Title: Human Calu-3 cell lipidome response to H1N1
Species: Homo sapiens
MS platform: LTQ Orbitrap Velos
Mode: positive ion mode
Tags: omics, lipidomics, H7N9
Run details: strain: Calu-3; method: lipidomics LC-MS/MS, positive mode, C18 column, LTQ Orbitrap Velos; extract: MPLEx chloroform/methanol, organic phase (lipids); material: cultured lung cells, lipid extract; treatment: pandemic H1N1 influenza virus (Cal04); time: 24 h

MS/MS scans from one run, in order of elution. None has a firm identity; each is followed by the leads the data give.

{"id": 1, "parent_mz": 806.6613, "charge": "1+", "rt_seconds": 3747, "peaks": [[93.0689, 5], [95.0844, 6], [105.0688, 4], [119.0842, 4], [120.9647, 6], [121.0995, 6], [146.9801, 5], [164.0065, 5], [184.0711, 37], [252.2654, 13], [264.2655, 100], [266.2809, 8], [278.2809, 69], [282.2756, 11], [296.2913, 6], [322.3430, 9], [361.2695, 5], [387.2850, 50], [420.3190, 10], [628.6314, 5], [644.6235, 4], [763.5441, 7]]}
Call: Fragments with one fitting formula: 121.0995 C9H13+, 95.0844 C7H11+, 93.0689 C7H9+.

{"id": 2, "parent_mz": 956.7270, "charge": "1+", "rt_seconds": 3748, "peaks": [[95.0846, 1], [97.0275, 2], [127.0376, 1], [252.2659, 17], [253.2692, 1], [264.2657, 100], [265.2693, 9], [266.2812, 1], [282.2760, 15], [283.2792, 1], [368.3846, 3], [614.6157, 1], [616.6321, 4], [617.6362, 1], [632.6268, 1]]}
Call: A weak lead: Hex2Cer 42:1;O2, C54H103NO13, [M+H-H2O]+. (p = 0.67).
Assigned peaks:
- 252.2659: C17H34N+
- 264.2657: C18H34N+
- 282.2760: C18H36NO+
- 616.6321: C42H82NO+

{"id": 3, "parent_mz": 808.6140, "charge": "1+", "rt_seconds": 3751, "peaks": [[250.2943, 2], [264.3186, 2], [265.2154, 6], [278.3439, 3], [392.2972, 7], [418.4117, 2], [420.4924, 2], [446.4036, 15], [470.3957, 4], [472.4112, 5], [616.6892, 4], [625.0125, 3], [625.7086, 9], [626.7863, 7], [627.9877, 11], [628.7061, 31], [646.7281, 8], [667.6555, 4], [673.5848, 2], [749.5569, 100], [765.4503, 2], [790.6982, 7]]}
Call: Composition C47H87NO7P+; not identified further. This scan alone may not settle the call. Some main peaks are unassigned, so the spectrum may be mixed.

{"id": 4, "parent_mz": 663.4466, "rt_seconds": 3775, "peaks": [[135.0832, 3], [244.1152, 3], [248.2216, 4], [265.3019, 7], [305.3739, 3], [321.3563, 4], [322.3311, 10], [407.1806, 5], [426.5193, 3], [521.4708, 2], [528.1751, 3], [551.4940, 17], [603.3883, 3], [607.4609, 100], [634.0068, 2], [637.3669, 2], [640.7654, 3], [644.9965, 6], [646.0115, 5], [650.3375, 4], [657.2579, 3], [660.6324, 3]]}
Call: Composition C42H64O4P+; not identified further. This scan alone may not settle the call.

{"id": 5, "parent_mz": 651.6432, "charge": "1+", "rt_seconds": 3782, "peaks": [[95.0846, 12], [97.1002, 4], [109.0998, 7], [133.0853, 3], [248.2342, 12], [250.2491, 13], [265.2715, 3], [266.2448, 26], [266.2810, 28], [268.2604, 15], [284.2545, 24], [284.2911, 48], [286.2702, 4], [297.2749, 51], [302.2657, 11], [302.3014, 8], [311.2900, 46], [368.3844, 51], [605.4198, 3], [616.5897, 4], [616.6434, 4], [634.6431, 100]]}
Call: Fragments with one fitting formula: 109.0998 C8H13+, 95.0846 C7H11+.

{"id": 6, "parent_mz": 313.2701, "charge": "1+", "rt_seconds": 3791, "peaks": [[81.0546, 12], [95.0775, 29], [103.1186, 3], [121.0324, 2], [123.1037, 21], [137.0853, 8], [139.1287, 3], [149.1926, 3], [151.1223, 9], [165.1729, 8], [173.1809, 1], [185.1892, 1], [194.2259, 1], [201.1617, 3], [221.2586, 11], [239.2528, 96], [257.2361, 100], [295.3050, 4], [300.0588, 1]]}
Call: Composition C19H37O3+; not identified further. This scan alone may not settle the call. Some main peaks are unassigned, so the spectrum may be mixed.

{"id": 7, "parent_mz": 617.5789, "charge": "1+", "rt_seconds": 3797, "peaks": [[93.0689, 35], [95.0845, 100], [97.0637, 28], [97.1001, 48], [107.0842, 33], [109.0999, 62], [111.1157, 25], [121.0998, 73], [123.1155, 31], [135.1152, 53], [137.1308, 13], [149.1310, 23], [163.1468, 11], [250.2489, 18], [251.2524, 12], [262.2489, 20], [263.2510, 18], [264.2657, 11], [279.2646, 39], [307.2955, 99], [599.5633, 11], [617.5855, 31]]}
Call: Fragments with one fitting formula: 163.1468 C12H19+, 149.1310 C11H17+, 137.1308 C10H17+, 135.1152 C10H15+, 123.1155 C9H15+, 121.0998 C9H13+, 111.1157 C8H15+, 109.0999 C8H13+, 107.0842 C8H11+, 97.1001 C7H13+, 97.0637 C6H9O+, 95.0845 C7H11+, 93.0689 C7H9+.

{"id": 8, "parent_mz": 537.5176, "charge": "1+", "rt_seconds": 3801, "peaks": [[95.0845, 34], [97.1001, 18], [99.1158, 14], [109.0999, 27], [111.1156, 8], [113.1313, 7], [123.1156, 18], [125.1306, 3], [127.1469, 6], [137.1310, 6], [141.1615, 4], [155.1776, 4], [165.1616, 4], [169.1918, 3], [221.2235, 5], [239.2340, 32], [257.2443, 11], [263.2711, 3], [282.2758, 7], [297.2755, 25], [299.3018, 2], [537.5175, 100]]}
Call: Fragments with one fitting formula: 165.1616 C12H21+, 155.1776 C11H23+, 137.1310 C10H17+, 127.1469 C9H19+, 125.1306 C9H17+, 123.1156 C9H15+, 113.1313 C8H17+, 111.1156 C8H15+, 109.0999 C8H13+, 99.1158 C7H15+, 97.1001 C7H13+, 95.0845 C7H11+. Tentative formulas, best first: C35H69O3+ (90% of fragment height).

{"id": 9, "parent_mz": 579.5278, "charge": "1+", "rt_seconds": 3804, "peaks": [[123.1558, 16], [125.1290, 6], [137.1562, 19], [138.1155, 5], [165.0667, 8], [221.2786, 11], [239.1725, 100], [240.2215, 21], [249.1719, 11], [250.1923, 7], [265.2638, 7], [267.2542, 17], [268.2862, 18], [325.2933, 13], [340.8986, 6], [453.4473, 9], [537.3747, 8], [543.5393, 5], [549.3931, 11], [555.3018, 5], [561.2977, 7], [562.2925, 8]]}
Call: Composition C37H71O4+; not identified further. This scan alone may not settle the call.

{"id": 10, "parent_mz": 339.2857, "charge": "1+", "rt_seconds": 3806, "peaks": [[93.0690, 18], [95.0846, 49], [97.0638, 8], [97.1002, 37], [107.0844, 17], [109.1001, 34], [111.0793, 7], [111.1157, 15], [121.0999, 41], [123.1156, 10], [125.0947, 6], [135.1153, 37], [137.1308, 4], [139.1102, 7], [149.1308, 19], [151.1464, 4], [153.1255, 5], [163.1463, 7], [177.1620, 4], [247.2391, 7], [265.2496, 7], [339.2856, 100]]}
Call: A weak lead: MG 18:1, C21H40O4, [M+H-H2O]+. (p = 0.63).
Assigned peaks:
- 93.0690: C7H9+
- 95.0846: C7H11+
- 97.0638: C6H9O+
- 97.1002: C7H13+
- 107.0844: C8H11+
- 109.1001: C8H13+
- 111.0793: C7H11O+
- 111.1157: C8H15+
- 121.0999: C9H13+
- 123.1156: C9H15+
- 125.0947: C8H13O+
- 135.1153: C10H15+
- 137.1308: C10H17+
- 139.1102: C9H15O+
- 149.1308: C11H17+
- 151.1464: C11H19+
- 153.1255: C10H17O+
- 163.1463: C12H19+
- 177.1620: C13H21+
- 247.2391: C18H31+ (C3H8O3 lost)
- 265.2496: C18H33O+ (C3H6O2 lost)
- 339.2856: C21H39O3+ (precursor)

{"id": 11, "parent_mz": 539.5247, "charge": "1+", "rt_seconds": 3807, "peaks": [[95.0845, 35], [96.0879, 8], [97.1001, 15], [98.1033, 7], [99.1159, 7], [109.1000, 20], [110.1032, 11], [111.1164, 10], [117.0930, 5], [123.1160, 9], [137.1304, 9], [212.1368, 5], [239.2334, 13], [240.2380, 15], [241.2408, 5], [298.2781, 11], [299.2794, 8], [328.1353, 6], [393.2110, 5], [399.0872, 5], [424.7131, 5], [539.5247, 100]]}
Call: Fragments with one fitting formula: 109.1000 C8H13+, 99.1159 C7H15+, 97.1001 C7H13+, 95.0845 C7H11+.

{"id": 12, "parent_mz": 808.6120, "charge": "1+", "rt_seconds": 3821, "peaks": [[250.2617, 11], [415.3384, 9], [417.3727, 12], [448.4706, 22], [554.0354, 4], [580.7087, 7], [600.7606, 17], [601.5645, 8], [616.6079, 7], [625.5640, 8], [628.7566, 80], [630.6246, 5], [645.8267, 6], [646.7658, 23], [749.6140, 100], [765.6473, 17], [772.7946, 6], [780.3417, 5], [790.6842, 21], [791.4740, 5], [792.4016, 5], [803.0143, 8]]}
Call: Composition C47H87NO7P+; not identified further. This scan alone may not settle the call.

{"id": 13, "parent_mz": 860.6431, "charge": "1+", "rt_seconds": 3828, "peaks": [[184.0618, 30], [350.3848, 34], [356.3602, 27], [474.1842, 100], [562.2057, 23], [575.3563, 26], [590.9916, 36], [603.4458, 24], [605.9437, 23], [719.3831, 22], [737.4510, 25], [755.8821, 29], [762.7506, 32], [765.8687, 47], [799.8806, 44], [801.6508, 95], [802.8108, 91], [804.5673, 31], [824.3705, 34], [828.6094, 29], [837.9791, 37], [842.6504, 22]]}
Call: Composition C51H91NO7P+; not identified further. This scan alone may not settle the call.

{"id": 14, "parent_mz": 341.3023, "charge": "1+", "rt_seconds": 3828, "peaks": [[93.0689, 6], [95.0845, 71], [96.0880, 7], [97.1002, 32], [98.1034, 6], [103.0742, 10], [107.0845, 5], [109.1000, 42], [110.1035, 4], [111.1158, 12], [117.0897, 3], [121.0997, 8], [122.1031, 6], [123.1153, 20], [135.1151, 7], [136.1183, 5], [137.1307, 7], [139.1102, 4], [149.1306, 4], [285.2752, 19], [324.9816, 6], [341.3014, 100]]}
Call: Likely the lipid MG 18:0 (C21H42O4, [M+H-H2O]+). (p = 0.80).
Assigned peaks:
- 93.0689: C7H9+
- 95.0845: C7H11+
- 97.1002: C7H13+
- 103.0742: C5H11O2+
- 107.0845: C8H11+
- 109.1000: C8H13+
- 111.1158: C8H15+
- 117.0897: C6H13O2+
- 121.0997: C9H13+
- 123.1153: C9H15+
- 135.1151: C10H15+
- 137.1307: C10H17+
- 139.1102: C9H15O+
- 149.1306: C11H17+
- 285.2752: C18H37O2+ (C3H4O lost)
- 341.3014: C21H41O3+ (precursor)

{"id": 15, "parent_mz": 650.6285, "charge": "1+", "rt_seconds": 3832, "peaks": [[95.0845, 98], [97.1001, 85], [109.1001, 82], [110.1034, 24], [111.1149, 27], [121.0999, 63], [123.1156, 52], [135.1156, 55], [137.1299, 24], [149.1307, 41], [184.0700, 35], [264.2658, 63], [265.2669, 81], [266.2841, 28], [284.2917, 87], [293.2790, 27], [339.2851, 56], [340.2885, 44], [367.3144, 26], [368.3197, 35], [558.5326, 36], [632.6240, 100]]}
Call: Fragments with one fitting formula: 149.1307 C11H17+, 135.1156 C10H15+, 123.1156 C9H15+, 121.0999 C9H13+, 109.1001 C8H13+, 97.1001 C7H13+, 95.0845 C7H11+.

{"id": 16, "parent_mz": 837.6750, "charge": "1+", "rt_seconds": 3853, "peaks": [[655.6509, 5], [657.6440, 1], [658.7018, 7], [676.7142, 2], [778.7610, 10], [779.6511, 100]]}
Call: Composition C47H95N2NaO6P+; not identified further. This scan alone may not settle the call.

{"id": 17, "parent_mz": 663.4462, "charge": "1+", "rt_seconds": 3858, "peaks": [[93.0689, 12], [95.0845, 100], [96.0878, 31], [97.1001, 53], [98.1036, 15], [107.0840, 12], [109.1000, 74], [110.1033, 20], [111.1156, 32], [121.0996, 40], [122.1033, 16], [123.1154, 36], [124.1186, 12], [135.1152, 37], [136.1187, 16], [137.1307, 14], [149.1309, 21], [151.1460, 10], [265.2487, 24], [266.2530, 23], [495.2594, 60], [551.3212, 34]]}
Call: Tentatively Tris(2,4-di-tert-butylphenyl)phosphate, CC(C)(C)c1ccc(OP(=O)(Oc2ccc(C(C)(C)C)cc2C(C)(C)C)Oc2ccc(C(C)(C)C)cc2C(C)(C)C)c(C(C)(C)C)c1 (C42H63O4P, [M+H]+). This scan alone may not settle the call. (p = 0.67).
Chance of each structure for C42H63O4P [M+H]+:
- Tris(2,4-di-tert-butylphenyl)phosphate, CC(C)(C)c1ccc(OP(=O)(Oc2ccc(C(C)(C)C)cc2C(C)(C)C)Oc2ccc(C(C)(C)C)cc2C(C)(C)C)c(C(C)(C)C)c1, p=67%
- tris(3,5-ditert-butylphenyl) phosphate, CC(C)(C)c1cc(OP(=O)(Oc2cc(C(C)(C)C)cc(C(C)(C)C)c2)Oc2cc(C(C)(C)C)cc(C(C)(C)C)c2)cc(C(C)(C)C)c1, p=4%
- not listed, p=29%
Assigned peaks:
- 93.0689: C7H9+
- 95.0845: C7H11+
- 97.1001: C7H13+
- 107.0840: C8H11+
- 109.1000: C8H13+
- 111.1156: C8H15+
- 121.0996: C9H13+
- 123.1154: C9H15+
- 135.1152: C10H15+
- 137.1307: C10H17+
- 149.1309: C11H17+
- 151.1460: C11H19+
- 265.2487: C18H33O+
- 495.2594: C30H40O4P+
- 551.3212: C34H48O4P+

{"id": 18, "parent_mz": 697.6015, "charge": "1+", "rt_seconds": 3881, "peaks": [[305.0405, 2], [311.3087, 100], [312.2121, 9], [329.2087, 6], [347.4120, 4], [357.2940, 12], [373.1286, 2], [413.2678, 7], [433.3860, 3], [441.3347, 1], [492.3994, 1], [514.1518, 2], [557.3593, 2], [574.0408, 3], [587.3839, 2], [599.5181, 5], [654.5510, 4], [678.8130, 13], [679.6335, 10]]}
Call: Best ion formula, uncertain: C41H81N2O6+. Another ion of the same compound would help confirm this.

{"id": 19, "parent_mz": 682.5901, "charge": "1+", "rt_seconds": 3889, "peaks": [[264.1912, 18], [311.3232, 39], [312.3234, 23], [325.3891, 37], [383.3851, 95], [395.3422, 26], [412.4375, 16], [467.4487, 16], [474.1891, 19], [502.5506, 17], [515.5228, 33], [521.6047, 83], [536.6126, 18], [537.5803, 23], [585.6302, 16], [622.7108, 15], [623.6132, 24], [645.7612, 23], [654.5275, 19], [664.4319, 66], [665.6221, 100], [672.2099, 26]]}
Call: Composition C41H80NO6+; not identified further. This scan alone may not settle the call.

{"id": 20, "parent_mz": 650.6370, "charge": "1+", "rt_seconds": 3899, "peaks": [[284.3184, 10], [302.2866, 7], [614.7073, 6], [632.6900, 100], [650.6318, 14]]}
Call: Likely inorganic or metal-containing ion. (p = 0.65)

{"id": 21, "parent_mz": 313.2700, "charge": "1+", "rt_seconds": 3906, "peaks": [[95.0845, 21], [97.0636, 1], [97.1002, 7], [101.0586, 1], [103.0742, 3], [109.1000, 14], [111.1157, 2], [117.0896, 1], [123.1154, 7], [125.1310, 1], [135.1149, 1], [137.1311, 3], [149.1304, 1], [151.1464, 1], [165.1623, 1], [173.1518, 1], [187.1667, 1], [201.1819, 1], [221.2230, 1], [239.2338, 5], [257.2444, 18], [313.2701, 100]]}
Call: Likely the lipid MG 16:0 (C19H38O4, [M+H-H2O]+). (p = 0.74).
Assigned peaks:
- 95.0845: C7H11+
- 97.1002: C7H13+
- 103.0742: C5H11O2+
- 109.1000: C8H13+
- 111.1157: C8H15+
- 117.0896: C6H13O2+
- 123.1154: C9H15+
- 125.1310: C9H17+
- 137.1311: C10H17+
- 151.1464: C11H19+
- 165.1623: C12H21+
- 221.2230: C16H29+ (C3H8O3 lost)
- 239.2338: C16H31O+ (C3H6O2 lost)
- 257.2444: C16H33O2+ (C3H4O lost)
- 313.2701: C19H37O3+ (precursor)

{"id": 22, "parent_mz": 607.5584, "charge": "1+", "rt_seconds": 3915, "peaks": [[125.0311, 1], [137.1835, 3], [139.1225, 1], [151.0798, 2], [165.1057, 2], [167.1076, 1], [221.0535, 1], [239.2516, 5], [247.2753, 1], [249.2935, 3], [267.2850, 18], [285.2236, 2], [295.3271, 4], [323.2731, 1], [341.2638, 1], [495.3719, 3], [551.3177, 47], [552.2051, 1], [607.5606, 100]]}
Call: Composition C39H75O4+; not identified further. This scan alone may not settle the call.
